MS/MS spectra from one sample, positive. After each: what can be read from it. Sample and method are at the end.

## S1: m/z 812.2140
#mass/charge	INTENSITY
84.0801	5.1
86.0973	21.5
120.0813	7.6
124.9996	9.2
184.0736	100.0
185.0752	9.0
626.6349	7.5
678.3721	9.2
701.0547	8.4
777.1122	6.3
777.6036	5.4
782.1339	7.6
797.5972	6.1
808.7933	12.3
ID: No annotation. The spectrum may be mixed. Observed at 6.5 min. CE 15.

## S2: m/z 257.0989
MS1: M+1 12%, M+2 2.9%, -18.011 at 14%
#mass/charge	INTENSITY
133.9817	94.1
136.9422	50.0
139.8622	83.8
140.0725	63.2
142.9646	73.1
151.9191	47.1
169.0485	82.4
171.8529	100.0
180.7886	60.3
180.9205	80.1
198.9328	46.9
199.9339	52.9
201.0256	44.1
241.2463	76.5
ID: No confident match or formula. Observed at 2.4 min. CE 15.

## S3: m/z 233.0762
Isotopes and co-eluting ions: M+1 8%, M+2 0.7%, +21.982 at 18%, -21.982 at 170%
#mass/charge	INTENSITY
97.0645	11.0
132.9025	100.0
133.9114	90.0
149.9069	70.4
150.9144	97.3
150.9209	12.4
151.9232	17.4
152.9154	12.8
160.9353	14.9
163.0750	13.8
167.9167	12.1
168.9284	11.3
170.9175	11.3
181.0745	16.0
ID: Reads as inorganic or metal-containing ion. Observed at 4.5 min. CE 15.

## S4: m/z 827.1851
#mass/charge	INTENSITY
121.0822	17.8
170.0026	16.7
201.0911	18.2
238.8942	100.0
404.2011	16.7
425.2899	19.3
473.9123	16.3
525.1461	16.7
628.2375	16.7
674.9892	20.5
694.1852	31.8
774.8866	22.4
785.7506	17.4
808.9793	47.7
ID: Not annotated. The spectrum may be mixed. Observed at 6.1 min. CE 15.

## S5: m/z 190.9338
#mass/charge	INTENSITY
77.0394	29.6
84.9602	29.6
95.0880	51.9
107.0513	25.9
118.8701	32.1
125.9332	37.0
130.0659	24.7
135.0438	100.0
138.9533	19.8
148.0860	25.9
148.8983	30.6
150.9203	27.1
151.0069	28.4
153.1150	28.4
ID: No confident match or formula. Observed at 4.9 min. CE 15.

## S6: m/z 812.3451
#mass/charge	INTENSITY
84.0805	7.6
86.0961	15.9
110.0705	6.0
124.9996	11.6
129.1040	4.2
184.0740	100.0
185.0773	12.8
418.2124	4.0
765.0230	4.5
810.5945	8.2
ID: Unknown. The spectrum may be mixed. Observed at 6.5 min. CE 15.

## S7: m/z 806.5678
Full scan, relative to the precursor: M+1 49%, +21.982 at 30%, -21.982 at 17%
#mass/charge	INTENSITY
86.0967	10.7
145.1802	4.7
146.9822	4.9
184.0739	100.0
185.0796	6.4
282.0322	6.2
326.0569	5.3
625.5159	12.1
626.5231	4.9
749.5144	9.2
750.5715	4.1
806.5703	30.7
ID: Ion C46H81NO8P+, likely [M+H]+ of C46H80NO8P; structure open. Likely class: Glycerophospholipids. Observed at 6.6 min. CE 15.
Peak assignments: 806.5703: C46H81NO8P+ (precursor); 749.5144: C43H74O8P+; 326.0569: C17H13NO4P+; 282.0322: C15H9NO3P+; 184.0739: C5H15NO4P+; 86.0967: C5H12N+

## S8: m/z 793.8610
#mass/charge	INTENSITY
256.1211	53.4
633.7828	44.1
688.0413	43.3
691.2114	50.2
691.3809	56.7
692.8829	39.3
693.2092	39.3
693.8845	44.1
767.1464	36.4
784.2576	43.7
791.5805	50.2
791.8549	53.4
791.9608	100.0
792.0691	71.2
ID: No confident match or formula. The spectrum may be mixed. Observed at 6.2 min. CE 15.

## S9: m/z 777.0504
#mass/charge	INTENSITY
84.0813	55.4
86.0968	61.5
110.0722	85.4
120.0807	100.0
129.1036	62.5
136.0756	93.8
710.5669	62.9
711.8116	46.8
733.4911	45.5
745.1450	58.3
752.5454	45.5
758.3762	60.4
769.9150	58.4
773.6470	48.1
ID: Not annotated. The spectrum may be mixed. Observed at 6.2 min. CE 15.

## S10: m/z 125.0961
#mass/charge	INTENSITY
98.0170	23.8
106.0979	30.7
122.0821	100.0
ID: Ion formula probably C8H13O+. Much of the strong signal is not assigned to this ion. The spectrum may be mixed. Observed at 6.4 min. CE 15.

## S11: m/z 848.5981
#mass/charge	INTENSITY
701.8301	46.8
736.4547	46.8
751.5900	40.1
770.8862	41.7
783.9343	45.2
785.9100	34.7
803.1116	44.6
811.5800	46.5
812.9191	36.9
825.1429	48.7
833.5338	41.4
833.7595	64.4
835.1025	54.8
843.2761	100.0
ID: No annotation. The spectrum may be mixed. Observed at 6.4 min. CE 15.

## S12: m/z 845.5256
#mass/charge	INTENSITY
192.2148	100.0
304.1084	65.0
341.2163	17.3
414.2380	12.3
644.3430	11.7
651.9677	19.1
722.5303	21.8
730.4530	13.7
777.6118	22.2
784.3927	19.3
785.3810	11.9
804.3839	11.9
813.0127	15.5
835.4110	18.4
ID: Unknown. The spectrum may be mixed. Observed at 6.5 min. CE 15.

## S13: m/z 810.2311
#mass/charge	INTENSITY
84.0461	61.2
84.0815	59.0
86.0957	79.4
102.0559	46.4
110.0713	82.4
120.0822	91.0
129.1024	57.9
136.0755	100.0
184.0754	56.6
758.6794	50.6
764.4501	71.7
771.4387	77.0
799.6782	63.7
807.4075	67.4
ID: Unknown. The spectrum may be mixed. Observed at 6.2 min. CE 15.

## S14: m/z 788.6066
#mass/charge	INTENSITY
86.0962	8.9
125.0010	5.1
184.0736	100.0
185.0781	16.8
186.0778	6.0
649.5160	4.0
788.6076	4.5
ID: Composition C44H85NO8P+; not identified further. What was isolated is the M+2 isotope of that ion. The spectrum may be mixed. Observed at 6.7 min. CE 15.

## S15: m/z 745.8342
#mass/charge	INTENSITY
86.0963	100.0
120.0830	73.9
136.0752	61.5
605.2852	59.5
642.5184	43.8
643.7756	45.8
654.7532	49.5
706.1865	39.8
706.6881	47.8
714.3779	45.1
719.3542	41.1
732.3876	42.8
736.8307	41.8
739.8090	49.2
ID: No confident match or formula. The spectrum may be mixed. Observed at 6.2 min. CE 15.

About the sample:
MS platform: Waters SYNAPT G2-S
